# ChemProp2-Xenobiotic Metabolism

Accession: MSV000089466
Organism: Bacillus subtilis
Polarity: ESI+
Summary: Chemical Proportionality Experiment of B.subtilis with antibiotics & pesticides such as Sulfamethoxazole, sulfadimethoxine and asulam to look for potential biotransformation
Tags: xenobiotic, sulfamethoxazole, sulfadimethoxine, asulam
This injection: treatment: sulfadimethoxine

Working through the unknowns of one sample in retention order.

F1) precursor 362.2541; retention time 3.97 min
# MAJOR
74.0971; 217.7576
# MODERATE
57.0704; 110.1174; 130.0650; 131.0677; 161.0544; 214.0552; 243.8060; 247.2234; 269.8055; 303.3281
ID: Tentative composition C18H36NO6+. A better scan would help confirm this.
Peaks:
130.0650: C9H8N+
74.0971: C4H12N+
57.0704: C4H9+

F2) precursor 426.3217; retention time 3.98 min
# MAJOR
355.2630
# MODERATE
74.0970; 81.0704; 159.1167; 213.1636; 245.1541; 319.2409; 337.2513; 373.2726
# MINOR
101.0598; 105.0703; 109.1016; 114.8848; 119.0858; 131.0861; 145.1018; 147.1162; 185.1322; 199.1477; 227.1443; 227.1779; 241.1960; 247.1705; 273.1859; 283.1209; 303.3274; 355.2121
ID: Tentatively cholic acid, CC(CCC(=O)O)C1CCC2C3C(O)CC4CC(O)CCC4(C)C3CC(O)C12C (C24H40O5, [M+NH4]+).
Peaks:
355.2630: C24H35O2+ (loss of H9NO3)
227.1443: C16H19O+
213.1636: C16H21+
159.1167: C12H15+
147.1162: C11H15+
145.1018: C11H13+
81.0704: C6H9+
Possible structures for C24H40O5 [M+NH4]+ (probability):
cholic acid, CC(CCC(=O)O)C1CCC2C3C(O)CC4CC(O)CCC4(C)C3CC(O)C12C: 0.61
avicholic acid, CC(CCC(=O)O)C1C(O)CC2C3C(O)CC4CC(O)CCC4(C)C3CCC21C: 0.04
none of these: 0.35

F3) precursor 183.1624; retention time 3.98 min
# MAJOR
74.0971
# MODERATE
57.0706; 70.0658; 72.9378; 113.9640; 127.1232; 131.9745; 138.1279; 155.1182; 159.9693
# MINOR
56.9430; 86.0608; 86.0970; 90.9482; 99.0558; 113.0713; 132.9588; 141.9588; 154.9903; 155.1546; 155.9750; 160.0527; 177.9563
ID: Fragments with one fitting formula: 138.1279 C9H16N+, 127.1232 C7H15N2+.

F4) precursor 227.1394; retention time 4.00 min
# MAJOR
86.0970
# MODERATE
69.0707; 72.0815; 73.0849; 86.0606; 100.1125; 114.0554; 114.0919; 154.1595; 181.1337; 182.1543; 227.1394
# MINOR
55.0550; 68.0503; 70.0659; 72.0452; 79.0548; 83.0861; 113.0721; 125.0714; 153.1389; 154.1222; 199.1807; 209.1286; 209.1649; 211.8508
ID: C11H19N2O3+; most likely C11H18N2O3 as [M+H]+. No structure assigned. Likely class: Carboxylic acids and derivatives.
Peaks:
227.1394: precursor
181.1337: C10H17N2O+ (loss of CH2O2)
114.0919: C6H12NO+
114.0554: C5H8NO2+
100.1125: C6H14N+
86.0970: C5H12N+
86.0606: C4H8NO+
72.0815: C4H10N+
70.0659: C4H8N+
69.0707: C5H9+
55.0550: C4H7+
Possible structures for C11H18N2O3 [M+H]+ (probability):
cyclo(L-Leu-L-4-Hyp), CC(C)CC1NC(=O)C2CC(O)CN2C1=O: 0.15
CC(C)CC1NC(=O)C2C(O)CCN2C1=O: 0.11
CCC(C)C1NC(=O)C2CC(O)CN2C1=O: 0.06
CCC(C)C1NC(=O)C2C(O)CCN2C1=O: 0.04
CC(C)CC1N=C(O)C2CCC(O)N2C1=O: 0.03
none of these: 0.61

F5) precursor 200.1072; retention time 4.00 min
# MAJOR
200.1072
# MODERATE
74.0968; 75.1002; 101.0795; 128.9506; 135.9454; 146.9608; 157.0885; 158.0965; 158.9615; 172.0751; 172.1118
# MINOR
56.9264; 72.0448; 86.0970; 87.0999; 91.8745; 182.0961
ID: Tentative composition C13H14NO+.

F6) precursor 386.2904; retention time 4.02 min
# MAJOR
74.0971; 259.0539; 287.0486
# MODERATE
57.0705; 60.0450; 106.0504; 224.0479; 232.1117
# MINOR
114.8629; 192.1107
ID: The ion is C21H40NO5+. A better scan would help confirm this. Some main peaks are unassigned, so the spectrum may be mixed.

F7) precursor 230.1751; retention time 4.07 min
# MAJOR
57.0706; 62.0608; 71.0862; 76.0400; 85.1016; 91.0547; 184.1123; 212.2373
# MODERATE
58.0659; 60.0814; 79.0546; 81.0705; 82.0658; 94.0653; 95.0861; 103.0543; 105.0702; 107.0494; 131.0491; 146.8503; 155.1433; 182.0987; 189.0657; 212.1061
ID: Tentatively Gly-C10:0, CCCCCCCCCC(=O)NCC(=O)O or a related isomer (C12H23NO3, [M+H]+). Likely class: Carboxylic acids and derivatives.
Peaks:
155.1433: C10H19O+ (loss of C2H5NO2)
107.0494: C7H7O+
105.0702: C8H9+
103.0543: C8H7+
95.0861: C7H11+
94.0653: C6H8N+
91.0547: C7H7+
85.1016: C6H13+
82.0658: C5H8N+
81.0705: C6H9+
79.0546: C6H7+
76.0400: C2H6NO2+
71.0862: C5H11+
62.0608: C2H8NO+
60.0814: C3H10N+
58.0659: C3H8N+
57.0706: C4H9+
Possible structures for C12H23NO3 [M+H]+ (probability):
Gly-C10:0, CCCCCCCCCC(=O)NCC(=O)O: 0.48
none of these: 0.52

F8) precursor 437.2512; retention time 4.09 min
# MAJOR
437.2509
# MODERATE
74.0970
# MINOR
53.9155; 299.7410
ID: Tentative composition C22H38NaO7+. This ion alone may not settle the call.

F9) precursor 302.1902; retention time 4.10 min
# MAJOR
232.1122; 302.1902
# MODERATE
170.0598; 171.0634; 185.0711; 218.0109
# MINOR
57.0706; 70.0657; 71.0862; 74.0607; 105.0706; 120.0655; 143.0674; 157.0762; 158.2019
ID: Not annotated.

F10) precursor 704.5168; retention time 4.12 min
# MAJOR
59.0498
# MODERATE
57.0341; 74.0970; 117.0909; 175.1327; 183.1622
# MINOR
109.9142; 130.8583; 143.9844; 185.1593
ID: C34H74NO13+; most likely C34H70O13 as [M+NH4]+. No structure assigned. Likely class: Organooxygen compounds.
Peaks:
175.1327: C9H19O3+
117.0909: C6H13O2+
59.0498: C3H7O+
57.0341: C3H5O+

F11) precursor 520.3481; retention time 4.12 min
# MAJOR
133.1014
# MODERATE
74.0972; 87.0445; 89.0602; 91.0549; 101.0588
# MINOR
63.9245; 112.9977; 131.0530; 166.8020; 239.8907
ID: Tentative composition C26H50NO9+.
Peaks:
133.1014: C10H13+
91.0549: C7H7+
89.0602: C4H9O2+
87.0445: C4H7O2+

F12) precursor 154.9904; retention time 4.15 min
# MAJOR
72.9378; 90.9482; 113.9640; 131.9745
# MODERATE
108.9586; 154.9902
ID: Reads as inorganic or metal-containing ion.

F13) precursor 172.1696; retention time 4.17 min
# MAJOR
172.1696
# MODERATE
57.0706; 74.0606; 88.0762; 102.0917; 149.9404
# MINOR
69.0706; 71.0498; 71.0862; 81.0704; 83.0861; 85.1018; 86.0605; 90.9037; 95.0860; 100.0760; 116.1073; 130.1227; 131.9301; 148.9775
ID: [M+H]+ of C10H21NO, probably Decanamide, CCCCCCCCCC(N)=O.
Peaks:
172.1696: precursor
116.1073: C6H14NO+ from *CCCCCC(N)=O
102.0917: C5H12NO+ from *CCCCC(N)=O
88.0762: C4H10NO+ from *CCCC(N)=O
85.1018: C6H13+ from *CCCCCC
74.0606: C3H8NO+ (loss of C7H14)
71.0862: C5H11+ from *CCCCC
71.0498: C4H7O+
69.0706: C5H9+
57.0706: C4H9+ from *CCCC
Possible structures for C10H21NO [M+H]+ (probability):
Decanamide, CCCCCCCCCC(N)=O: 0.74
none of these: 0.26

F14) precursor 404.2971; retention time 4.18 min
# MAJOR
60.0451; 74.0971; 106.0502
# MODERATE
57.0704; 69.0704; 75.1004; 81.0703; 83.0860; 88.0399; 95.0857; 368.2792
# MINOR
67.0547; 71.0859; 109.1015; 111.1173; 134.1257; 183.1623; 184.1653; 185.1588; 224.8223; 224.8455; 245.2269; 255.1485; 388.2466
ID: Fragments with one fitting formula: 106.0502 C3H8NO3+, 95.0857 C7H11+, 88.0399 C3H6NO2+, 83.0860 C6H11+, 81.0703 C6H9+, 69.0704 C5H9+, 57.0704 C4H9+.

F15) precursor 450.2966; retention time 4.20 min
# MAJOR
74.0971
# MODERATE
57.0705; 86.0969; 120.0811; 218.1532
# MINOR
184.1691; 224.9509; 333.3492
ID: Fragments with one fitting formula: 120.0811 C8H10N+, 86.0969 C5H12N+. Commonly read as 120.0811 (phenylalanine immonium), though other structures fit.

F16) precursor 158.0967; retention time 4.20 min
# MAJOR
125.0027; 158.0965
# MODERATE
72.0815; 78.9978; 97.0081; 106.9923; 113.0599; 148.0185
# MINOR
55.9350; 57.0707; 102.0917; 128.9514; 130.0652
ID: Tentative composition C11H12N+. Possibly formed in the source. Some main peaks are unassigned, so the spectrum may be mixed.

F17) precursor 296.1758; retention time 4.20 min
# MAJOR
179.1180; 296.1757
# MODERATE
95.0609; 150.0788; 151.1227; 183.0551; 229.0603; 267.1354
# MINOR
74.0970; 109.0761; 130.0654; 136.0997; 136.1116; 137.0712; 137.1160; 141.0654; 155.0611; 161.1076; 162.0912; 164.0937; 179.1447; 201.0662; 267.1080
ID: C18H22N3O+; most likely C18H21N3O as [M+H]+. No structure assigned.
Peaks:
296.1757: precursor
183.0551: C11H7N2O+
179.1180: C10H15N2O+
161.1076: C10H13N2+
151.1227: C9H15N2+
150.0788: C8H10N2O+•
109.0761: C6H9N2+
95.0609: C5H7N2+
Possible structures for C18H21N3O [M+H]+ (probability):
CCC(C)c1nc(C)c(Cc2c[nH]c3ccccc23)[nH]c1=O (in silico): 0.13
none of these: 0.87

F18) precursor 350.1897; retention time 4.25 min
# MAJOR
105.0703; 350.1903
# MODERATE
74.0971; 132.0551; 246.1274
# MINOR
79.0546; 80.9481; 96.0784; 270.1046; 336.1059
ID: Fragments with one fitting formula: 105.0703 C8H9+. Candidate ion formulas, none certain: C18H28N3O2S+, score 0.16.

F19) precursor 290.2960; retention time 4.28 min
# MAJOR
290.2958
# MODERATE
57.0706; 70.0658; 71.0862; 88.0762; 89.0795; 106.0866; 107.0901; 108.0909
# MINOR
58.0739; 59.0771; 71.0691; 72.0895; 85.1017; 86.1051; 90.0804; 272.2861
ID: Fragments with one fitting formula: 88.0762 C4H10NO+, 85.1017 C6H13+.
